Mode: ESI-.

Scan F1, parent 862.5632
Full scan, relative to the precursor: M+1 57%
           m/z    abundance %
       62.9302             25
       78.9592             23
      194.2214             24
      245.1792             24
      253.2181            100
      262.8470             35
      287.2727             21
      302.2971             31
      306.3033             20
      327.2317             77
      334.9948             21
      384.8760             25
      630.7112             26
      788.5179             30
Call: Lipid PC 38:7 (C46H78NO8P, [M+CH3COO]-); chains and positions are not fixed. RT 15.6 min. Energy setting: 40.

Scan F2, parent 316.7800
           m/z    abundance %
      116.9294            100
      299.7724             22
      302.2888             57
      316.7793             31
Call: Likely inorganic or metal-containing ion. Confidence 0.80. RT 15.6 min. Energy setting: 40.

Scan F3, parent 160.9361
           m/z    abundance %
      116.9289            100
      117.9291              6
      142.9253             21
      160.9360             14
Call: Likely inorganic or metal-containing ion. Confidence 0.80. RT 15.6 min. Energy setting: 40.

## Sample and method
Organism or sample type: Mus musculus
MS platform: Thermo Q Exactive HF hybrid Orbitrap
Material: anterior cingulate cortex
Strain: C57 (wild-type control for Shank3b)
Genotype: wild type
Run details: chromatography: Reversed phase; Thermo Hypersil GOLD aQ (100 x 2.1mm,1.9um); treatment: WT; sample source: Anterior Cingulate Cortex
Data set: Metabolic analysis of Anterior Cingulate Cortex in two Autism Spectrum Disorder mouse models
